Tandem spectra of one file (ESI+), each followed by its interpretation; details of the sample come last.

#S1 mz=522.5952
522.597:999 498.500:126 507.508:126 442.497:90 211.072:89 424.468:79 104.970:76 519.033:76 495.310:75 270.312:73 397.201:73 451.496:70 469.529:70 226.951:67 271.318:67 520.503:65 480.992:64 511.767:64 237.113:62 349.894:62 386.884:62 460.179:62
Tentative composition C36H76N+. This scan alone may not settle the call. tR 518 s.

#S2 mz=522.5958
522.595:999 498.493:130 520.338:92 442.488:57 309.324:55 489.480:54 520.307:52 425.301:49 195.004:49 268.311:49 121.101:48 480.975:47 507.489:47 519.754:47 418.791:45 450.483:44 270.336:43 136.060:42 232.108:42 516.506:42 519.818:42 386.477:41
Tentative composition C36H76N+. This scan alone may not settle the call. tR 519 s.

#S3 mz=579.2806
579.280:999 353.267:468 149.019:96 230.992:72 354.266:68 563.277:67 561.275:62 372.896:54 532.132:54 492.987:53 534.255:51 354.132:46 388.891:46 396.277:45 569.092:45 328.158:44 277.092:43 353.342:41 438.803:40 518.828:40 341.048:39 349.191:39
Probably SQMG 16:0, C25H48O11S, as [M+Na]+. (p = 0.79). tR 341 s.
Annotated peaks: 341.048 C9H18NaO10S+ | 353.342 C23H45O2+ | 561.275 C25H46NaO10S+ (loss of H2O) | 579.280 precursor

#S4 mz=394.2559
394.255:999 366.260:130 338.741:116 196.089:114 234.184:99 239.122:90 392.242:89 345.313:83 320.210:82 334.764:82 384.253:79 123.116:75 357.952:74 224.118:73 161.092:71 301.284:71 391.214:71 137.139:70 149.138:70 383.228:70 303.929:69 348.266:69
Tentative composition C20H37NNaO5+. Another ion of the same compound would help confirm this. tR 220 s.

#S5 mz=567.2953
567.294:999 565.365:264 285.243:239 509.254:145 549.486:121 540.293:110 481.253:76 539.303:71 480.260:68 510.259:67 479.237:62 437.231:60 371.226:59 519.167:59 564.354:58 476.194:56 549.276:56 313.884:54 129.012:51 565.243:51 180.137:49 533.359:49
Tentative composition C34H39N4O4+. This scan alone may not settle the call. tR 441 s.

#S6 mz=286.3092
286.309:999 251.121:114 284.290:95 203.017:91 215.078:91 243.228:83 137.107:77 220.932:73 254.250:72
Tentative composition C18H40NO+. This scan alone may not settle the call. tR 501 s.

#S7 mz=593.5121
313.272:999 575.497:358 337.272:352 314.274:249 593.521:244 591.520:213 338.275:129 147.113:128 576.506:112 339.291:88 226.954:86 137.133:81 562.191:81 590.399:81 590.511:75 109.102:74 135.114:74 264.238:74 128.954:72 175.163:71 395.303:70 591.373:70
Tentative composition C37H69O5+. tR 565 s.
Annotated peaks: 109.102 C8H13+ | 137.133 C10H17+ | 313.272 C19H37O3+ | 337.272 C21H37O3+ | 339.291 C21H39O3+ | 575.497 C37H67O4+ (loss of H2O)

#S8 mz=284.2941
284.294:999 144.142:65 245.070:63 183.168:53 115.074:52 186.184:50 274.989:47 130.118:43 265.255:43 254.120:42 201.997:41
Tentative composition C18H38NO+. tR 550 s.

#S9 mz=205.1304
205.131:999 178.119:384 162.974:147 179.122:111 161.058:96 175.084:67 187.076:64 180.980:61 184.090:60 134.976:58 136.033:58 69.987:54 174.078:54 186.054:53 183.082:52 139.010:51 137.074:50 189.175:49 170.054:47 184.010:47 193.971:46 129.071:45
Tentative composition C10H18N2NaO+. This scan alone may not settle the call. tR 183 s.

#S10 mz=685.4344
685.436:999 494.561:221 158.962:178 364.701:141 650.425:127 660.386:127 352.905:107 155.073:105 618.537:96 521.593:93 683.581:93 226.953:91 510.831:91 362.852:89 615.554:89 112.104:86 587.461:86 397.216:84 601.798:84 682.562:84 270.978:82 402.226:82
Tentative composition C42H63NaO4P+. Another ion of the same compound would help confirm this. tR 691 s.

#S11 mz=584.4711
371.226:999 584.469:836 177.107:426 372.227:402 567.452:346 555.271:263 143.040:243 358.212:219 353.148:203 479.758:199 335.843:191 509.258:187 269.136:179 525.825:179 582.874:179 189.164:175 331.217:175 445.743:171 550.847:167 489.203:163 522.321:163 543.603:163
Tentative composition C30H66NO9+. Much of the strong signal is not assigned to this ion. tR 481 s.

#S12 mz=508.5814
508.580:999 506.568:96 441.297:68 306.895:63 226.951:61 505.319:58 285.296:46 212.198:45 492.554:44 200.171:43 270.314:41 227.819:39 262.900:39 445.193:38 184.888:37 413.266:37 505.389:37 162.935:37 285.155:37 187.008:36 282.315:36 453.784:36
Tentative composition C35H74N+. tR 667 s.

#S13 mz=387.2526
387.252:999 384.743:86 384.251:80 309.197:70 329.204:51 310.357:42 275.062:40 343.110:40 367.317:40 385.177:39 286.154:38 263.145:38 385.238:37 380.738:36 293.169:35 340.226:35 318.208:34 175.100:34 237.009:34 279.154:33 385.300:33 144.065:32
Tentative composition C22H36NaO4+. Another ion of the same compound would help confirm this. tR 435 s.

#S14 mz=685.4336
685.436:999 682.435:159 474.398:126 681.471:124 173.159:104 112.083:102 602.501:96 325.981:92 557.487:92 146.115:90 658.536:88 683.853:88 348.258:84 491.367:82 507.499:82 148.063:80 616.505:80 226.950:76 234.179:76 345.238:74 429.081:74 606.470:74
Tentative composition C42H63NaO4P+. Another ion of the same compound would help confirm this. tR 723 s.

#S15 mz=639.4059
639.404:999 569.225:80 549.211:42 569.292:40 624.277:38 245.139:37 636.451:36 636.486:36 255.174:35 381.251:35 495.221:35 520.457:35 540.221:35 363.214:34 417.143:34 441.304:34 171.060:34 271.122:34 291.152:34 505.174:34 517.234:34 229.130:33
Tentative composition C33H60NaO10+. Another ion of the same compound would help confirm this. tR 393 s.

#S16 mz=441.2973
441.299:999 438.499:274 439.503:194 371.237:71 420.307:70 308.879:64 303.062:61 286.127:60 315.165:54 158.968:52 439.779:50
Tentative composition C26H42NaO4+. This scan alone may not settle the call. tR 657 s.

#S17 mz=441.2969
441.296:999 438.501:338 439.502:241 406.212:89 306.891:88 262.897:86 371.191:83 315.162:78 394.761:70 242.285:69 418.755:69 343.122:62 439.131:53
Tentative composition C26H42NaO4+. This scan alone may not settle the call. tR 652 s.

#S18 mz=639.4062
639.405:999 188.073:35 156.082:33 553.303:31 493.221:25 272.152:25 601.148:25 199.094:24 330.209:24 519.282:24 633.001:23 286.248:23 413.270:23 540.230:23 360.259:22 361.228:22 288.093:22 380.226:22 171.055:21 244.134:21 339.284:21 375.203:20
Tentative composition C33H60NaO10+. Another ion of the same compound would help confirm this. tR 395 s.

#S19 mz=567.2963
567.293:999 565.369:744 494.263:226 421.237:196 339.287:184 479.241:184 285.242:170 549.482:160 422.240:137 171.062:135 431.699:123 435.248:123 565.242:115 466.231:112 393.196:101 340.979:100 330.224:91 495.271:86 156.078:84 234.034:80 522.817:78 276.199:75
Tentative composition C34H39N4O4+. This scan alone may not settle the call. tR 427 s.

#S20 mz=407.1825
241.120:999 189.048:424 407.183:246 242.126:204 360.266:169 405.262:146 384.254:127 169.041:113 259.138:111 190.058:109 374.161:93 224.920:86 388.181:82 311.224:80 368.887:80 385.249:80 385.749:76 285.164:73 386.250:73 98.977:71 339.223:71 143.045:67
Tentative composition C23H28NaO5+. This scan alone may not settle the call. tR 442 s.

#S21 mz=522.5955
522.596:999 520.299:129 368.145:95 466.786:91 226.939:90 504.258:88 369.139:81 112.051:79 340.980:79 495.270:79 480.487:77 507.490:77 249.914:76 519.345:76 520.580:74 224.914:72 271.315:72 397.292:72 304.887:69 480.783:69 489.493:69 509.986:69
Tentative composition C36H76N+. This scan alone may not settle the call. tR 525 s.

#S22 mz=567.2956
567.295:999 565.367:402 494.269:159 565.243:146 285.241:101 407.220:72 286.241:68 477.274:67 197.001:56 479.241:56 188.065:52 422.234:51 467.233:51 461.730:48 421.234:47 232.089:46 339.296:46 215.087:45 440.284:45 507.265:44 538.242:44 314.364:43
Tentative composition C34H39N4O4+. This scan alone may not settle the call. tR 426 s.

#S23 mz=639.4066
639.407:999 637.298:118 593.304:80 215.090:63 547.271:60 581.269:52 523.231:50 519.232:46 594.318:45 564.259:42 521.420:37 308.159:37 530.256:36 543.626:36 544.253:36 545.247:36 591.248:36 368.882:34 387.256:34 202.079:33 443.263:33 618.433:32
Tentative composition C33H60NaO10+. Another ion of the same compound would help confirm this. tR 410 s.

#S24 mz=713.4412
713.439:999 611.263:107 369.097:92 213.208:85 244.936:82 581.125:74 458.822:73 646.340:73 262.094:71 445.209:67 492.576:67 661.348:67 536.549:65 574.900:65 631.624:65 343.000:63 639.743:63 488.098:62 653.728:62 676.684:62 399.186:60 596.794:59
Tentative composition C37H60N4NaO8+. What was isolated is the M+2 isotope of that ion. tR 350 s.

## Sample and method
Organism: Cyanobacteria
Instrument: maXis
Preparation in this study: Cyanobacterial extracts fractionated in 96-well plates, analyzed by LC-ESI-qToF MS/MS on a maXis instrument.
Sample metadata: method: LC-ESI-qToF MS/MS, maXis
Data set: Cyanobacteria
Accession: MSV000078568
